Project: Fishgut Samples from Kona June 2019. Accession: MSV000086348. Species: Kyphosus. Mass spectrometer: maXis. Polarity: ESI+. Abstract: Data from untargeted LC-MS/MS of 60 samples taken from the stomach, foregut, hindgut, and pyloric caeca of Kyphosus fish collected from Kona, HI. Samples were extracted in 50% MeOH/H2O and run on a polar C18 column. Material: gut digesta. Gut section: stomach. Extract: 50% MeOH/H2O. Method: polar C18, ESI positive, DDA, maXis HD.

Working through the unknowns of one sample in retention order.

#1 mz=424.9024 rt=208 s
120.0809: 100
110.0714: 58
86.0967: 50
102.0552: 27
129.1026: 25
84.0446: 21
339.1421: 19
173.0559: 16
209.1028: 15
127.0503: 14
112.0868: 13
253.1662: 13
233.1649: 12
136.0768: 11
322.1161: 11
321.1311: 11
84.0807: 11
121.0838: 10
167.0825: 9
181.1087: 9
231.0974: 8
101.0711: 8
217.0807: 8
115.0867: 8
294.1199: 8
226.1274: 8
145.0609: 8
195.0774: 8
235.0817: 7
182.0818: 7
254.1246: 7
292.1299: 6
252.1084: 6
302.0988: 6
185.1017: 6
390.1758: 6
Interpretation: Low-mass fragments fit 173.0559 C6H9N2O4+, 145.0609 C5H9N2O3+, 136.0768 C8H10NO+, 127.0503 C5H7N2O2+, 115.0867 C5H11N2O+, 112.0868 C5H10N3+, 102.0552 C4H8NO2+, 101.0711 C4H9N2O+, 86.0967 C5H12N+, 84.0807 C5H10N+, 84.0446 C4H6NO+. Possible markers: 86.0967 (leucine or isoleucine immonium), 84.0446 (glutamate or glutamine fragment).

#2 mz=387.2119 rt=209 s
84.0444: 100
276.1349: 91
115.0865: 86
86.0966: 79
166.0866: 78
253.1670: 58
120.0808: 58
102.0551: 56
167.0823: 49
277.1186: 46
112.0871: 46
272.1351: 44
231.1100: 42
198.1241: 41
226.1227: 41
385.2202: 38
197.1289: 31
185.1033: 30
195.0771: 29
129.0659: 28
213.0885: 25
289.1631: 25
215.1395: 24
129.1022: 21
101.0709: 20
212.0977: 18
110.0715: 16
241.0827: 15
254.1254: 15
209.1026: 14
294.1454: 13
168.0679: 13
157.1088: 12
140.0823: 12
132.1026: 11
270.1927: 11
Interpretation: Low-mass fragments fit 132.1026 C6H14NO2+, 129.0659 C5H9N2O2+, 115.0865 C5H11N2O+, 102.0551 C4H8NO2+, 101.0709 C4H9N2O+, 86.0966 C5H12N+, 84.0444 C4H6NO+. Possible markers: 86.0966 (leucine or isoleucine immonium), 84.0444 (glutamate or glutamine fragment).

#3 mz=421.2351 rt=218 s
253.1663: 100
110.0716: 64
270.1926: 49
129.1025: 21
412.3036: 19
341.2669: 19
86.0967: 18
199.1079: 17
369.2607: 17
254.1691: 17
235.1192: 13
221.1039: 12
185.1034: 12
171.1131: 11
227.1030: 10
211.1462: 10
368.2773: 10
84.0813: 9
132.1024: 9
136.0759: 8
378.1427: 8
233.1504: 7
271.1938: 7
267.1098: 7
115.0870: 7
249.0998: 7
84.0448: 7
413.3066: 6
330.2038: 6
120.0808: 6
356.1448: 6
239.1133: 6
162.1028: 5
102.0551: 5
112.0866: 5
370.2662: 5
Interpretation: Low-mass fragments fit 132.1024 C6H14NO2+, 115.0870 C5H11N2O+, 112.0866 C5H10N3+, 102.0551 C4H8NO2+, 86.0967 C5H12N+, 84.0813 C5H10N+, 84.0448 C4H6NO+. Possible markers: 86.0967 (leucine or isoleucine immonium).

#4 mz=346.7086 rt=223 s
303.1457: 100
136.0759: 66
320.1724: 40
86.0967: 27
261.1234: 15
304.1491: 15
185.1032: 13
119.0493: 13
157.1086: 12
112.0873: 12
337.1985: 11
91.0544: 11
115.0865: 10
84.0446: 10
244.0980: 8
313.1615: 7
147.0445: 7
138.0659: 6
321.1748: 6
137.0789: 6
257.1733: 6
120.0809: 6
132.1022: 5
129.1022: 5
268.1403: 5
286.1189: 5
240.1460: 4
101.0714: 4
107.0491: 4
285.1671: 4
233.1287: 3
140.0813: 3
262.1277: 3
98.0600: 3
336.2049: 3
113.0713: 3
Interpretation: Low-mass fragments fit 138.0659 C6H8N3O+, 136.0759 C8H10NO+, 132.1022 C6H14NO2+, 115.0865 C5H11N2O+, 91.0544 C7H7+, 86.0967 C5H12N+, 84.0446 C4H6NO+. Possible markers: 136.0759 (tyrosine immonium), 86.0967 (leucine or isoleucine immonium).

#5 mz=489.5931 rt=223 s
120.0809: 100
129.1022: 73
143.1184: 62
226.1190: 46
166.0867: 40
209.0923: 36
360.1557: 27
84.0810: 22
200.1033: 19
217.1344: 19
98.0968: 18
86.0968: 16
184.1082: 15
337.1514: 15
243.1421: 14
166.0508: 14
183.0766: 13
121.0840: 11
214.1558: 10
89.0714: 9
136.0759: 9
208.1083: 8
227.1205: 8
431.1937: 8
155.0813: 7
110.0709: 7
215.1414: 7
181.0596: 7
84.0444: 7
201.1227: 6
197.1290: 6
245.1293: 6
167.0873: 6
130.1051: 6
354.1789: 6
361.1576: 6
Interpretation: Low-mass fragments fit 143.1184 C7H15N2O+, 110.0709 C5H8N3+, 98.0968 C6H12N+, 89.0714 C3H9N2O+, 86.0968 C5H12N+, 84.0810 C5H10N+, 84.0444 C4H6NO+. Possible markers: 86.0968 (leucine or isoleucine immonium), 84.0810 (lysine or pipecolate immonium).

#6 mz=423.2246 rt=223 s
136.0760: 100 C8H10NO+
110.0714: 96 C5H8N3+
86.0965: 39 C5H12N+
211.1558: 35 C10H19N4O+
181.0973: 34 C9H13N2O2+
327.2141: 26 C16H29N3O4+•
132.1021: 25 C6H14NO2+
242.1503: 17 C11H20N3O3+
299.2192: 17
228.1823: 15
197.1288: 13 C10H17N2O2+
171.1126: 12 C8H15N2O2+
199.1075: 12 C9H15N2O3+
239.1505: 11
410.2082: 11
227.1028: 11 C10H15N2O4+
243.1346: 10 C11H19N2O4+
112.0870: 10 C5H10N3+
256.1773: 10
221.1042: 9 C10H13N4O2+
169.1339: 9 C9H17N2O+
157.1088: 8 C6H13N4O+
137.0789: 8
147.0443: 7 C9H7O2+
267.1097: 7 C11H15N4O4+
111.0743: 7
310.1876: 7
235.1198: 6 C11H15N4O2+
84.0447: 6 C4H6NO+
102.0553: 6 C4H8NO2+
119.0491: 6 C8H7O+
410.7100: 5
212.1577: 5
202.0868: 5 C12H12NO2+
328.2178: 5
356.1463: 5
Interpretation: Tentatively Tyr-Gln-Ile, CCC(C)C(NC(=O)C(CCC(N)=O)NC(=O)C(N)Cc1ccc(O)cc1)C(=O)O or a related isomer (C20H30N4O6, [M+H]+).

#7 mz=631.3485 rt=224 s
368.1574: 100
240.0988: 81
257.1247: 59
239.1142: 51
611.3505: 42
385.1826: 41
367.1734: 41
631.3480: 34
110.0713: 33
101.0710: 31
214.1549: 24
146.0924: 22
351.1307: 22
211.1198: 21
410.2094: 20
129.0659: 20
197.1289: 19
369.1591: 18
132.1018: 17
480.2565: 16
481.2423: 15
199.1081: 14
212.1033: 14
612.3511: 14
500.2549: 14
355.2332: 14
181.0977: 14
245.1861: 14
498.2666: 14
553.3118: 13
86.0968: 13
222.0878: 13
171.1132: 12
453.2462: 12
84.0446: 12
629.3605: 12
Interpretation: Low-mass fragments fit 146.0924 C5H12N3O2+, 129.0659 C5H9N2O2+, 110.0713 C5H8N3+, 101.0710 C4H9N2O+, 86.0968 C5H12N+, 84.0446 C4H6NO+. Possible markers: 110.0713 (histidine immonium).

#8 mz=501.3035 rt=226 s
239.1143: 100 C10H15N4O3+
240.0986: 81 C10H14N3O4+
129.0661: 73 C5H9N2O2+
211.1193: 63 C9H15N4O2+
146.0927: 60 C5H12N3O2+
86.0966: 49 C5H12N+
128.0820: 47 C5H10N3O+
257.1248: 43 C10H17N4O4+
483.2928: 29 C22H39N6O6+
84.0447: 29 C4H6NO+
212.1040: 27 C9H14N3O3+
197.1288: 26 C10H17N2O2+
101.0711: 24 C4H9N2O+
352.1982: 19 C16H26N5O4+
195.0766: 17 C9H11N2O3+
245.1859: 17 C12H25N2O3+
132.1021: 15 C6H14NO2+
353.1841: 14
308.1612: 14 C15H22N3O4+
243.1342: 13
223.0714: 12 C10H11N2O4+
325.1874: 12 C15H25N4O4+
167.0817: 10 C8H11N2O2+
370.2090: 10 C16H28N5O5+
214.1553: 10 C10H20N3O2+
241.1012: 10
229.1300: 9 C9H17N4O3+
215.1398: 9 C10H19N2O3+
484.2935: 8
196.1452: 8 C10H18N3O+
83.0605: 8 C4H7N2+
466.2655: 8 C22H36N5O6+
222.0878: 7 C10H12N3O3+
258.1270: 6
307.1775: 6 C15H23N4O3+
355.2350: 5 C17H31N4O4+
Interpretation: Ion C22H41N6O7+, likely [M+H]+ of C22H40N6O7; structure open.

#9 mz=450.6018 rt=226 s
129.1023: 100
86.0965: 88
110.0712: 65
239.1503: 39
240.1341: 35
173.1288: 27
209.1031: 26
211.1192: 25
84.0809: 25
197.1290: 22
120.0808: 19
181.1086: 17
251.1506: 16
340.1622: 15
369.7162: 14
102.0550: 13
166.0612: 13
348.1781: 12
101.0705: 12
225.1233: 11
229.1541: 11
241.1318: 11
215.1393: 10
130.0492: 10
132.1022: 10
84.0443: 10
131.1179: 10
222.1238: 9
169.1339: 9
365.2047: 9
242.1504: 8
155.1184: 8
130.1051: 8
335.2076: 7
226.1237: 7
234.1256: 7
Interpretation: Low-mass fragments fit 155.1184 C8H15N2O+, 132.1022 C6H14NO2+, 130.0492 C5H8NO3+, 110.0712 C5H8N3+, 102.0550 C4H8NO2+, 101.0705 C4H9N2O+, 86.0965 C5H12N+, 84.0809 C5H10N+, 84.0443 C4H6NO+. Possible markers: 110.0712 (histidine immonium), 86.0965 (leucine or isoleucine immonium), 84.0809 (lysine or pipecolate immonium).

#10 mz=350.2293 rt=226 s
253.1666: 100 C14H23NO3+•
86.0966: 45 C5H12N+
270.1932: 36
299.1471: 31
185.1037: 26
132.1024: 14 C6H14NO2+
254.1692: 14
339.2151: 11
226.1307: 9
211.1444: 9
254.1253: 8
112.0869: 7 C5H10N3+
209.1040: 7
282.1198: 6
271.1954: 5
235.1658: 5 C10H23N2O4+
271.1516: 5
167.0921: 5 C6H15O5+
115.0868: 5 C5H11N2O+
120.0809: 4
200.1412: 3
157.1087: 3
300.1491: 3
322.1874: 3
236.1401: 3
129.1016: 3
138.0658: 3
212.1035: 3
243.1570: 3
157.1329: 3
183.1134: 3
166.0883: 2
110.0708: 2
140.0821: 2
143.0819: 2
183.1491: 2
Interpretation: Best ion formula, uncertain: C15H32N3O6+. Another ion of the same compound would help confirm this.

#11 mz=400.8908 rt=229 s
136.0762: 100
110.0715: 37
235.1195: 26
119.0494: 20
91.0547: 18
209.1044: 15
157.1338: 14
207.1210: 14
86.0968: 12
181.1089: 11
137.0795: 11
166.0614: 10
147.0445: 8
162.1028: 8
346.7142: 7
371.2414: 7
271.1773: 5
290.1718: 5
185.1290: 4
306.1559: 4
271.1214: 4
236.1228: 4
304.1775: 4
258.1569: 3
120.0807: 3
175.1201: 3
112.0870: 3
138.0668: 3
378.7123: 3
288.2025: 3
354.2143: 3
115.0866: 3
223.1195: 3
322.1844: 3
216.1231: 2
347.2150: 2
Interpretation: Low-mass fragments fit 157.1338 C8H17N2O+, 136.0762 C8H10NO+, 91.0547 C7H7+, 86.0968 C5H12N+. Possible markers: 136.0762 (tyrosine immonium), 91.0547 (benzyl or tropylium).

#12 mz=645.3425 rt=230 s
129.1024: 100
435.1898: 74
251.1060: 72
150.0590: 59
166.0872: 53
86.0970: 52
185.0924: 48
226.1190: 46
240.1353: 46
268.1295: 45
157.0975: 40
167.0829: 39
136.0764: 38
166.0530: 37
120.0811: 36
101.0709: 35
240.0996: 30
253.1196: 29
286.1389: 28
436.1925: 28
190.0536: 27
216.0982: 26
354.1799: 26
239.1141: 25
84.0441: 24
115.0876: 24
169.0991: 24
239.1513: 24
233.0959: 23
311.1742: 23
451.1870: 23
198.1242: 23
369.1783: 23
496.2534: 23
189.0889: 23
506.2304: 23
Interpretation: Low-mass fragments fit 166.0872 C9H12NO2+, 157.0975 C7H13N2O2+, 136.0764 C8H10NO+, 115.0876 C5H11N2O+, 101.0709 C4H9N2O+, 86.0970 C5H12N+, 84.0441 C4H6NO+. Possible markers: 136.0764 (tyrosine immonium), 86.0970 (leucine or isoleucine immonium), 84.0441 (glutamate or glutamine fragment).

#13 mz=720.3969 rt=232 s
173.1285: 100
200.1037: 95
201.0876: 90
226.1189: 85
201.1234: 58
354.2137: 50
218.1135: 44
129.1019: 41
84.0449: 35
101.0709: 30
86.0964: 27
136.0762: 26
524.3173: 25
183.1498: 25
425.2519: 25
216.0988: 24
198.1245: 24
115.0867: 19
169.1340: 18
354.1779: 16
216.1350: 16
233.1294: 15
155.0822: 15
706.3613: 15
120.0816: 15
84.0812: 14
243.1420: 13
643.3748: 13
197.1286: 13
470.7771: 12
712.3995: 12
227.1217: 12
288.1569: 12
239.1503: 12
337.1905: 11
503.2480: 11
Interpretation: Low-mass fragments fit 169.1340 C9H17N2O+, 136.0762 C8H10NO+, 115.0867 C5H11N2O+, 101.0709 C4H9N2O+, 86.0964 C5H12N+, 84.0812 C5H10N+, 84.0449 C4H6NO+. Possible markers: 136.0762 (tyrosine immonium), 86.0964 (leucine or isoleucine immonium), 84.0449 (glutamate or glutamine fragment).

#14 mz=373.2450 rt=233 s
86.0967: 100 C5H12N+
197.1287: 50 C10H17N2O2+
243.1347: 48 C11H19N2O4+
253.1666: 36 C12H21N4O2+
242.1508: 35 C11H20N3O3+
215.1393: 33 C10H19N2O3+
132.1020: 32 C6H14NO2+
131.1180: 30 C6H15N2O+
136.0760: 27 C8H10NO+
313.2349: 20
270.1933: 18
84.0446: 17 C4H6NO+
110.0717: 14 C5H8N3+
208.0964: 14
165.0549: 14 C9H9O3+
341.2305: 13
102.0550: 13 C4H8NO2+
157.1338: 12 C8H17N2O+
225.1242: 9 C11H17N2O3+
123.0441: 8 C7H7O2+
129.0663: 8 C5H9N2O2+
254.1702: 7
185.1037: 7 C7H13N4O2+
209.1395: 7
256.1418: 7
152.1069: 7 C9H14NO+
324.2056: 7
120.0810: 6
182.0820: 6 C9H12NO3+
129.1031: 6
244.1365: 6
198.1324: 6
84.0818: 6 C5H10N+
87.0996: 6
164.1184: 5 C9H14N3+
147.0434: 5 C9H7O2+
Interpretation: Ion C17H33N4O5+, likely [M+H]+ of C17H32N4O5; structure open.
Possible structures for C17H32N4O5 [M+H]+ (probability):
- Leu-Gln-Leu, CC(C)CC(N)C(=O)NC(CCC(N)=O)C(=O)NC(CC(C)C)C(=O)O 14%
- Ile-Gln-Ile, CCC(C)C(N)C(=O)NC(CCC(N)=O)C(=O)NC(C(=O)O)C(C)CC 9%
- Ile-Gln-Leu, CCC(C)C(N)C(=O)NC(CCC(N)=O)C(=O)NC(CC(C)C)C(=O)O 8%
- Gln-Ile-Leu, CCC(C)C(NC(=O)C(N)CCC(N)=O)C(=O)NC(CC(C)C)C(=O)O 7%
- none of these 62%

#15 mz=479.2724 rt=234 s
86.0965: 100 C5H12N+
132.1023: 42 C6H14NO2+
157.1340: 32 C8H17N2O+
253.1666: 31 C12H21N4O2+
231.0978: 29 C9H15N2O5+
259.0926: 26 C10H15N2O6+
102.0552: 24 C4H8NO2+
84.0444: 21 C4H6NO+
129.1019: 18
112.0865: 17 C5H10N3+
384.2356: 15 C15H34N3O8+
226.1294: 14 C8H20NO6+
254.1265: 14 C12H18N2O4+•
185.1280: 14 C9H17N2O2+
167.0815: 14 C8H11N2O2+
241.0831: 14 C10H13N2O5+
339.2149: 13
195.0767: 13 C9H11N2O3+
367.2083: 13 C15H31N2O8+
115.0861: 13 C5H11N2O+
203.1397: 12 C9H19N2O3+
356.2421: 11
213.0866: 11 C9H13N2O4+
271.1527: 11 C12H21N3O4+•
469.3256: 10
209.1029: 10
364.2070: 10 C15H30N3O7+
185.1030: 9 C7H13N4O2+
270.1921: 9
157.1089: 8 C6H13N4O+
136.0763: 8 C8H10NO+
200.1395: 7 C9H18N3O2+
354.1667: 7
295.1650: 7
87.0992: 7
84.0809: 7 C5H10N+
Interpretation: Best ion formula, uncertain: C20H39N4O9+. Another ion of the same compound would help confirm this.

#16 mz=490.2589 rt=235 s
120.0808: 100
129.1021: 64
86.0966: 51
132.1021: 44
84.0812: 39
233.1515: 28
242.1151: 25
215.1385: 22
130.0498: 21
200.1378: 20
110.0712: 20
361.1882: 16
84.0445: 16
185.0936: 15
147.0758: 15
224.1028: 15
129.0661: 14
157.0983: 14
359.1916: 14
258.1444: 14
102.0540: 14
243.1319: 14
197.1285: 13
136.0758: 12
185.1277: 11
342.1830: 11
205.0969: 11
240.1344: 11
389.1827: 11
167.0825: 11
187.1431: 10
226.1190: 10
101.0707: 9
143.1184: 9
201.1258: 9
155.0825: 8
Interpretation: Low-mass fragments fit 147.0758 C5H11N2O3+, 143.1184 C7H15N2O+, 130.0498 C5H8NO3+, 129.0661 C5H9N2O2+, 110.0712 C5H8N3+, 101.0707 C4H9N2O+, 86.0966 C5H12N+, 84.0812 C5H10N+, 84.0445 C4H6NO+. Possible markers: 110.0712 (histidine immonium), 86.0966 (leucine or isoleucine immonium), 84.0812 (lysine or pipecolate immonium).
